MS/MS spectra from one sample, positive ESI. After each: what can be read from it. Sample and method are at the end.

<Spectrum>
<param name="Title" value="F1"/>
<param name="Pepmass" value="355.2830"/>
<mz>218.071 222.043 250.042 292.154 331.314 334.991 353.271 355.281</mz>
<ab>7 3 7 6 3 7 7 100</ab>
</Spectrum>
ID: Ion formula probably C21H39O4+. A better scan would help confirm this. Observed at 529 s.

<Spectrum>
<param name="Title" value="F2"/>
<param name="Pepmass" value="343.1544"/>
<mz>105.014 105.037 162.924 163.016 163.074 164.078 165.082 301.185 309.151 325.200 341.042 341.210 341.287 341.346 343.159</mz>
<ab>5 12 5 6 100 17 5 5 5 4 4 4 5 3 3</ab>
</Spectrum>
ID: [M+H]+ of C20H22O5; probably Di(propylene glycol) dibenzoate, CC(COCC(C)OC(=O)c1ccccc1)OC(=O)c1ccccc1 or a near isomer. Class: Benzene and substituted derivatives. A better scan would help confirm this. Observed at 533 s.
Structure candidates for C20H22O5 [M+H]+, most likely first: Di(propylene glycol) dibenzoate, CC(COCC(C)OC(=O)c1ccccc1)OC(=O)c1ccccc1, p=0.31; 2-(2-benzoyloxypropoxy)propyl benzoate, CC(COC(=O)c1ccccc1)OCC(C)OC(=O)c1ccccc1, p=0.09; 3-(3-benzoyloxypropoxy)propyl benzoate, O=C(OCCCOCCCOC(=O)c1ccccc1)c1ccccc1, p=0.04; 2-(1-benzoyloxypropan-2-yloxy)propyl benzoate, CC(COC(=O)c1ccccc1)OC(C)COC(=O)c1ccccc1, p=0.03; something else, p=0.53
Assigned peaks: 163.074 C10H11O2+

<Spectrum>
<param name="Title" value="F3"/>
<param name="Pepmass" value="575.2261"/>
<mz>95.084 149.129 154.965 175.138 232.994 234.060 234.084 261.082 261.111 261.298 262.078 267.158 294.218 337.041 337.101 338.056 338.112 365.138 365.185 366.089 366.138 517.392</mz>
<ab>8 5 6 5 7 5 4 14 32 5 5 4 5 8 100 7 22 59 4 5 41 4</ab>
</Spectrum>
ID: Ion C31H36NaO9+, likely [M+Na]+ of C31H36O9; structure open. Some main peaks are unassigned, so the spectrum may be mixed. Observed at 533 s.

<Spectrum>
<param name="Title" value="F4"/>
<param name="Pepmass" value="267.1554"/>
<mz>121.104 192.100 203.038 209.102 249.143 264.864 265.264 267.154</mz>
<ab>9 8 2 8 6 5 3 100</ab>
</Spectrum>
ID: Ion formula probably C13H24NaO4+. A better scan would help confirm this. Observed at 534 s.

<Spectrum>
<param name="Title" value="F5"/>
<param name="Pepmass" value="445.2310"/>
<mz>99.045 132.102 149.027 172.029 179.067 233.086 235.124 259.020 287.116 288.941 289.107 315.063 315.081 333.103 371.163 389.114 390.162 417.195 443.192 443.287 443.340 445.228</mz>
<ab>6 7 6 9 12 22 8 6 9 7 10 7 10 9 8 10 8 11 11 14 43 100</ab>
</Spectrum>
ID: Ion formula probably C20H39NaO7P+. A better scan would help confirm this. Observed at 539 s.

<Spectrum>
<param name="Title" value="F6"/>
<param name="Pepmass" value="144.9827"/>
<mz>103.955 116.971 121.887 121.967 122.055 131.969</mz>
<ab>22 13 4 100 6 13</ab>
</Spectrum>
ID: Probably not a sample metabolite as such: chromium adduct ion, CrC2H7NO3+. Observed at 543 s.

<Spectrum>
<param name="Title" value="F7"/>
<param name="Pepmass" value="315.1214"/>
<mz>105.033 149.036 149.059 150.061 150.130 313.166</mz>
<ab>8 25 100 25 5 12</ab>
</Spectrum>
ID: Ion C16H20NaO5+, likely [M+Na]+ of C16H20O5; structure open. A better scan would help confirm this. Observed at 554 s.
Structure candidates for C16H20O5 [M+Na]+, most likely first: 2-[2-(2-prop-2-ynoxyethoxy)ethoxy]ethyl benzoate, C#CCOCCOCCOCCOC(=O)c1ccccc1, p=0.39; something else, p=0.61

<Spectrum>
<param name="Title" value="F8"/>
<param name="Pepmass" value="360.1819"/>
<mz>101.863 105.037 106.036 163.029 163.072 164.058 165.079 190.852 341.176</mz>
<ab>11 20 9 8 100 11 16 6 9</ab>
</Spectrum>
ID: The ion is C20H26NO5+. A better scan would help confirm this. Some main peaks are unassigned, so the spectrum may be mixed. Observed at 555 s.

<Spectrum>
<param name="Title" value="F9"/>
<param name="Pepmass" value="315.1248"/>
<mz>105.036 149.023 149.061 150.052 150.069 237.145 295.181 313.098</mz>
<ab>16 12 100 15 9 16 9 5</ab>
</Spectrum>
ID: [M+H]+ of C18H18O5, probably Diethylene glycol dibenzoate, O=C(OCCOCCOC(=O)c1ccccc1)c1ccccc1. Observed at 556 s.
Structure candidates for C18H18O5 [M+H]+, most likely first: Diethylene glycol dibenzoate, O=C(OCCOCCOC(=O)c1ccccc1)c1ccccc1, p=0.86; something else, p=0.14
Assigned peaks: 149.061 C9H9O2+ (*CCOC(=O)c1ccccc1); 149.023 C8H5O3+

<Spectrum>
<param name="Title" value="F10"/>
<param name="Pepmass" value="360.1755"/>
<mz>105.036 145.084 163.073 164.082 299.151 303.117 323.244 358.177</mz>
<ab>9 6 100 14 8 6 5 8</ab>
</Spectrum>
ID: The ion is C20H26NO5+. A better scan would help confirm this. Some main peaks are unassigned, so the spectrum may be mixed. Observed at 558 s.

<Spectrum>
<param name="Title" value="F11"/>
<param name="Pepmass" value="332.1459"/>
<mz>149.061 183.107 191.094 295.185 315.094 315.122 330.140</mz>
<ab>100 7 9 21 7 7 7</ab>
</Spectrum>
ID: Ion C18H22NO5+, likely [M+NH4]+ of C18H18O5; structure open. A better scan would help confirm this. Observed at 562 s.
Structure candidates for C18H18O5 [M+NH4]+, most likely first: Diethylene glycol dibenzoate, O=C(OCCOCCOC(=O)c1ccccc1)c1ccccc1, p=0.32; something else, p=0.68
Assigned peaks: 315.122 C18H19O5+ loss of NH3; 149.061 C9H9O2+

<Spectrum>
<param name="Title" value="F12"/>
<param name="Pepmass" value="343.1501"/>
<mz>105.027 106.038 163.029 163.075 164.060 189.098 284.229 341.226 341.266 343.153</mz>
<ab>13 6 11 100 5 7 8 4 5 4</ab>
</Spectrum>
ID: [M+H]+ of C20H22O5, probably Di(propylene glycol) dibenzoate, CC(COCC(C)OC(=O)c1ccccc1)OC(=O)c1ccccc1. A better scan would help confirm this. Observed at 563 s.
Structure candidates for C20H22O5 [M+H]+, most likely first: Di(propylene glycol) dibenzoate, CC(COCC(C)OC(=O)c1ccccc1)OC(=O)c1ccccc1, p=0.76; something else, p=0.24
Assigned peaks: 343.153 C20H23O5+ precursor; 163.075 C10H11O2+ (*CC(C)OC(=O)c1ccccc1)

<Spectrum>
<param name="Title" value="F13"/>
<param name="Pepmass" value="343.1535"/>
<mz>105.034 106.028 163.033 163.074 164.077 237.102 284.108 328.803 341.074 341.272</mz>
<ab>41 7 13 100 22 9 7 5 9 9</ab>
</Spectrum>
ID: [M+H]+ of C20H22O5, probably Di(propylene glycol) dibenzoate, CC(COCC(C)OC(=O)c1ccccc1)OC(=O)c1ccccc1. A better scan would help confirm this. Observed at 564 s.
Structure candidates for C20H22O5 [M+H]+, most likely first: Di(propylene glycol) dibenzoate, CC(COCC(C)OC(=O)c1ccccc1)OC(=O)c1ccccc1, p=0.75; 3-(3-benzoyloxypropoxy)propyl benzoate, O=C(OCCCOCCCOC(=O)c1ccccc1)c1ccccc1, p=0.06; 2-(2-benzoyloxypropoxy)propyl benzoate, CC(COC(=O)c1ccccc1)OCC(C)OC(=O)c1ccccc1, p=0.05; something else, p=0.14
Assigned peaks: 163.074 C10H11O2+ (*CC(C)OC(=O)c1ccccc1); 105.034 C7H5O+ benzoyl

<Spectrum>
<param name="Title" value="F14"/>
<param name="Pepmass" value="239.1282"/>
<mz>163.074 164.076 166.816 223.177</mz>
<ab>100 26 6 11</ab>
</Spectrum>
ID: The ion is C13H19O4+. A better scan would help confirm this. Some main peaks are unassigned, so the spectrum may be mixed. Observed at 564 s.

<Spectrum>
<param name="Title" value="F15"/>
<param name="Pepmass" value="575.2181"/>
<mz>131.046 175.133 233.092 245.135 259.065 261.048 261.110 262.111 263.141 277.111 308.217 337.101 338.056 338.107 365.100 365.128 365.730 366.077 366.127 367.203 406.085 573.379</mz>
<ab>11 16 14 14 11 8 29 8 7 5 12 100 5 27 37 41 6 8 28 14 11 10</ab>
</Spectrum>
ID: Ion formula probably C31H36NaO9+. A better scan would help confirm this. Some main peaks are unassigned, so the spectrum may be mixed. Observed at 567 s.

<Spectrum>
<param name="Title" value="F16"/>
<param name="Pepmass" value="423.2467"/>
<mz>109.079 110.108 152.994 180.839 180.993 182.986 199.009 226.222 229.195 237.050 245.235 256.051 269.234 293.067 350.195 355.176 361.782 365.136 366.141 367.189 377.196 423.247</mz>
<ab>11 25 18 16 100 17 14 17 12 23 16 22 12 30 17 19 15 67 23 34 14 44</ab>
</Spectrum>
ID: Ion formula probably C20H40O7P+. A better scan would help confirm this. Some main peaks are unassigned, so the spectrum may be mixed. Observed at 569 s.

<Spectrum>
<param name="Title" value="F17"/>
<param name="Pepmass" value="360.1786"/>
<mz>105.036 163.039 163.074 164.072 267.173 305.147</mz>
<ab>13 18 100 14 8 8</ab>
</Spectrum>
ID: Tentatively Di(propylene glycol) dibenzoate, CC(COCC(C)OC(=O)c1ccccc1)OC(=O)c1ccccc1 (C20H22O5, [M+NH4]+). A better scan would help confirm this. Observed at 590 s.
Structure candidates for C20H22O5 [M+NH4]+, most likely first: Di(propylene glycol) dibenzoate, CC(COCC(C)OC(=O)c1ccccc1)OC(=O)c1ccccc1, p=0.56; 2-(2-benzoyloxypropoxy)propyl benzoate, CC(COC(=O)c1ccccc1)OCC(C)OC(=O)c1ccccc1, p=0.10; 2-(1-benzoyloxypropan-2-yloxy)propyl benzoate, CC(COC(=O)c1ccccc1)OC(C)COC(=O)c1ccccc1, p=0.05; 3-(3-benzoyloxypropoxy)propyl benzoate, O=C(OCCCOCCCOC(=O)c1ccccc1)c1ccccc1, p=0.04; something else, p=0.25
Assigned peaks: 267.173 C19H23O+ loss of CH3NO4; 164.072 C9H10NO2+; 163.074 C10H11O2+; 163.039 C9H7O3+

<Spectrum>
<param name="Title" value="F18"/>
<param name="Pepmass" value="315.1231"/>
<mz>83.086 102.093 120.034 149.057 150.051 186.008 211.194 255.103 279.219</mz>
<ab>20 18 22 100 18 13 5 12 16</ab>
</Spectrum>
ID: Ion formula probably C18H19O5+. A better scan would help confirm this. Some main peaks are unassigned, so the spectrum may be mixed. Observed at 591 s.

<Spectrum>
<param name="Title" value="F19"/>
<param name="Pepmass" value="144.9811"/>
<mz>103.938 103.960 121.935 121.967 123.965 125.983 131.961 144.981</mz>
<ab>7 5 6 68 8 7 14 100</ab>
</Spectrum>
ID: Reads as inorganic or metal-containing ion. Observed at 592 s.

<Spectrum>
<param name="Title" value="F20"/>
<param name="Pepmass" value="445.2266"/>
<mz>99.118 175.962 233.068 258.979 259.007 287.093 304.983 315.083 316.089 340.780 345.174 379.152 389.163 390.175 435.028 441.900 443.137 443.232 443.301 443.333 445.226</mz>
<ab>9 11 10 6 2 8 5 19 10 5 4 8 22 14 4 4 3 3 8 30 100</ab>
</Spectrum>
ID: Mass differences fit C4H8 to 389.163. Small ions: 99.118 C7H15+. Observed at 593 s.

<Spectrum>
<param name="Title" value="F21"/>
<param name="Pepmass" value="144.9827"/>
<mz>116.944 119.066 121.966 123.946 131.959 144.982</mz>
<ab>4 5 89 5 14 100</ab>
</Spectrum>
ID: Ion formula probably C5H2N2NaS+. Observed at 594 s.

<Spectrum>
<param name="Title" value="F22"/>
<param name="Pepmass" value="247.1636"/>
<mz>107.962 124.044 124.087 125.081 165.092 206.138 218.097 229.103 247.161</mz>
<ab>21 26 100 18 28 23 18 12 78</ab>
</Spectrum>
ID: Possibly a dimer of the ion at 124.087. Formula candidates: C11H23N2O4+ (48% of fragment height). Observed at 594 s.

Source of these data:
Acquired on: maXis
Method: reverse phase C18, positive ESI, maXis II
Run type: blank
Dataset: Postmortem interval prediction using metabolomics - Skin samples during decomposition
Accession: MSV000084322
